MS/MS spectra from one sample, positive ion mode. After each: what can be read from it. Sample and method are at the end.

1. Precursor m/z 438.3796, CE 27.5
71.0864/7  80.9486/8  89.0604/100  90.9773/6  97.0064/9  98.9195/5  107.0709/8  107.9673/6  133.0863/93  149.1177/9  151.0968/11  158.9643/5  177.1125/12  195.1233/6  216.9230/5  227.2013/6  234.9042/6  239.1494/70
Likely formula C23H48O6 ([M+NH4]+, ion C23H52NO6+). Observed at 13.9 min.
Peak formulas, by exact mass: 71.0864: C5H11+; 107.0709: C4H11O3+; 149.1177: C7H17O3+; 151.0968: C6H15O4+; 195.1233: C8H19O5+; 227.2013: C14H27O2+; 239.1494: C10H23O6+
Ranked candidates for C23H48O6 [M+NH4]+: 13% 2-[2-[2-[2-(2-tridecoxyethoxy)ethoxy]ethoxy]ethoxy]ethanol, CCCCCCCCCCCCCOCCOCCOCCOCCOCCO; 8% CCCCCCCCCCCC(C)OCCOCCOCCOCCOCCO (in silico); 3% CCCCCCCC(CCCCC)OCCOCCOCCOCCOCCO; 76% something else

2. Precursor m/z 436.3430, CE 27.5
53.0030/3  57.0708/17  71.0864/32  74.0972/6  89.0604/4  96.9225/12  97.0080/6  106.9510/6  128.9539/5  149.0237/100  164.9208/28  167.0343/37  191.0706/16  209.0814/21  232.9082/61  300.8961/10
Tentatively Diisononyl phthalate, CC(C)CCCCCCOC(=O)c1ccccc1C(=O)OCCCCCCC(C)C or a related isomer (C26H42O4, [M+NH4]+). Observed at 13.8 min.
Peak formulas, by exact mass: 57.0708: C4H9+; 71.0864: C5H11+; 149.0237: C8H5O3+; 167.0343: C8H7O4+; 191.0706: C11H11O3+; 209.0814: C11H13O4+
Ranked candidates for C26H42O4 [M+NH4]+: 27% Diisononyl phthalate, CC(C)CCCCCCOC(=O)c1ccccc1C(=O)OCCCCCCC(C)C; 3% 3-O-pentadecyl 1-O-propyl benzene-1,3-dicarboxylate, CCCCCCCCCCCCCCCOC(=O)c1cccc(C(=O)OCCC)c1; 3% Dinonyl phthalate, CCCCCCCCCOC(=O)c1ccccc1C(=O)OCCCCCCCCC; 3% Octyl decyl phthalate, CCCCCCCCCCOC(=O)c1ccccc1C(=O)OCCCCCCCC; 64% something else

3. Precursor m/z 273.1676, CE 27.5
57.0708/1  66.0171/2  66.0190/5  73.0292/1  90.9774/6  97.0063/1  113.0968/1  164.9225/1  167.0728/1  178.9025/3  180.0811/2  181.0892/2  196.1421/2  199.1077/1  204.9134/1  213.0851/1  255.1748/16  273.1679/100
Ion formula C12H26NaO5+; adduct and structure open. This ion alone may not settle the call. Observed at 13.9 min.

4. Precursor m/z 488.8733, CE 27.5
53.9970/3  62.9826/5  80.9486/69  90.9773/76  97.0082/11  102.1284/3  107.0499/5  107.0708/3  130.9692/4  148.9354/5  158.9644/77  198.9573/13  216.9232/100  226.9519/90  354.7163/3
Reads as inorganic or metal-containing ion. Observed at 13.9 min.

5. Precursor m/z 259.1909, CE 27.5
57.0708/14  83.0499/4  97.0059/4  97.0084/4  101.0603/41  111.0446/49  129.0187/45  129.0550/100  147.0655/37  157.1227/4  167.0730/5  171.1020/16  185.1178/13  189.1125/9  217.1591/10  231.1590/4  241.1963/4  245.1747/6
Likely formula C14H26O4 ([M+H]+, ion C14H27O4+). Observed at 13.8 min.
Peak formulas, by exact mass: 57.0708: C4H9+; 101.0603: C5H9O2+; 111.0446: C6H7O2+; 129.0550: C6H9O3+; 147.0655: C6H11O4+; 171.1020: C9H15O3+ loss of C5H12O; 185.1178: C10H17O3+ loss of C4H10O; 189.1125: C9H17O4+ loss of C5H10; 245.1747: C13H25O4+ loss of CH2
Ranked candidates for C14H26O4 [M+H]+: 30% Diisobutyl adipate, CC(C)COC(=O)CCCCC(=O)OCC(C)C; 21% dibutyladipate, CCCCOC(=O)CCCCC(=O)OCCCC; 49% something else

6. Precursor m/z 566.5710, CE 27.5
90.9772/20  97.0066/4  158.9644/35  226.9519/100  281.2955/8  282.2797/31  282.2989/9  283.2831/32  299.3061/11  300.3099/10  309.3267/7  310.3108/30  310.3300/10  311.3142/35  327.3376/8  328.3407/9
Ion formula C36H73N2O2+; adduct and structure open. The selected precursor is its M+1 isotope peak. Observed at 13.9 min.

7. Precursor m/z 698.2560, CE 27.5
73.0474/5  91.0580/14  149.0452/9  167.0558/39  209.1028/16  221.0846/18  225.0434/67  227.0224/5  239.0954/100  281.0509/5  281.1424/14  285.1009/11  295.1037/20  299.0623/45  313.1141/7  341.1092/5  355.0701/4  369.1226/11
Reads as siloxane background ion. Observed at 13.9 min.

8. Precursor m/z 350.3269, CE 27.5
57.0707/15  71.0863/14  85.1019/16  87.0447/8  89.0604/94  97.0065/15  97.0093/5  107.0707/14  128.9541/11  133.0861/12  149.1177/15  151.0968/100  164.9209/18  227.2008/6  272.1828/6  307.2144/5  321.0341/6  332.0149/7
Tentatively 2-[2-(2-tridecoxyethoxy)ethoxy]ethanol, CCCCCCCCCCCCCOCCOCCOCCO or a related isomer (C19H40O4, [M+NH4]+). Observed at 13.9 min.
Peak formulas, by exact mass: 57.0707: C4H9+; 71.0863: C5H11+; 85.1019: C6H13+; 87.0447: C4H7O2+; 107.0707: C4H11O3+; 149.1177: C7H17O3+; 151.0968: C6H15O4+
Ranked candidates for C19H40O4 [M+NH4]+: 55% 2-[2-(2-tridecoxyethoxy)ethoxy]ethanol, CCCCCCCCCCCCCOCCOCCOCCO; 7% 2-[2-[2-(11-methyldodecoxy)ethoxy]ethoxy]ethanol, CC(C)CCCCCCCCCCOCCOCCOCCO; 38% something else

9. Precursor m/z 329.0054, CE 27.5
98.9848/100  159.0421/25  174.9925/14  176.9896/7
Ion formula probably C9H19Cl3O4P+. The selected precursor is its M+2 isotope peak. Observed at 13.9 min.

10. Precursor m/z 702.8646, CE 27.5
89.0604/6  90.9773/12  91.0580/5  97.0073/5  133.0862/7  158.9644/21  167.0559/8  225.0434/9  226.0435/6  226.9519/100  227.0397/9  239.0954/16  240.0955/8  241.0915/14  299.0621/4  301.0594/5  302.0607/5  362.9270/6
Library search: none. No confident formula. Fragments with one fitting formula: 133.0862 C6H13O3+, 89.0604 C4H9O2+. The spectrum may be mixed. Observed at 13.8 min.

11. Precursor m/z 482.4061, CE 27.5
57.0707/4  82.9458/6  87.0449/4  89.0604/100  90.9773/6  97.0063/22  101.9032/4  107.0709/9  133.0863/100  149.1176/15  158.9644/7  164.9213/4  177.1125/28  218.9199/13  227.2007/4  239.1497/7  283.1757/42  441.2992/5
Likely formula C25H52O7 ([M+NH4]+, ion C25H56NO7+). Likely class: Organooxygen compounds. Observed at 14.0 min.
Peak formulas, by exact mass: 57.0707: C4H9+; 87.0449: C4H7O2+; 107.0709: C4H11O3+; 149.1176: C7H17O3+; 239.1497: C10H23O6+; 283.1757: C12H27O7+
Ranked candidates for C25H52O7 [M+NH4]+: 27% CCCCCCCCCCCCCOCCOCCOCCOCCOCCOCCO; 8% CCCCCCCCCCCC(C)OCCOCCOCCOCCOCCOCCO (in silico); 65% something else

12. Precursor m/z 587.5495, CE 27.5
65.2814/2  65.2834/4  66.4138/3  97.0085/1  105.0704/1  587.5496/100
Ion formula C36H72N2NaO2+; adduct and structure open. This ion alone may not settle the call. Observed at 13.9 min.

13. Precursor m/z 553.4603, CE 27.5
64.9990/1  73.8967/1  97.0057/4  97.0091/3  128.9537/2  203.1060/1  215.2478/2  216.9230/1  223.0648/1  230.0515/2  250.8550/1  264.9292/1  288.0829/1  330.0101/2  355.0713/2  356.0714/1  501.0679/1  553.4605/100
Ion formula C35H62NaO3+; adduct and structure open. This ion alone may not settle the call. Observed at 13.9 min.

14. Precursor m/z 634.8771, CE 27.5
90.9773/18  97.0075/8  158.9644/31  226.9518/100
Reads as inorganic or metal-containing ion. Observed at 13.8 min.

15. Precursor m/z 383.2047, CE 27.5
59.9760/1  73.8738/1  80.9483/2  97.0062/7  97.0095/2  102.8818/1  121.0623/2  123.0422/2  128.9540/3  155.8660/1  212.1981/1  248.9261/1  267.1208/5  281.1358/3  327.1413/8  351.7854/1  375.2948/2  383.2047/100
Ion formula C18H32NaO7+; adduct and structure open. A better scan would help confirm this. Observed at 13.9 min.

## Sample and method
Organism or sample type: Homo sapiens
Mass spectrometer: Thermo Q Exactive Orbitrap
Treatment: adipogenic differentiation cocktail
Method: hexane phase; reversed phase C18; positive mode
Time: day 0
Material: Adipocyte spheroids
Extract: hexane phase
Strain: TERT-hWA
Dataset: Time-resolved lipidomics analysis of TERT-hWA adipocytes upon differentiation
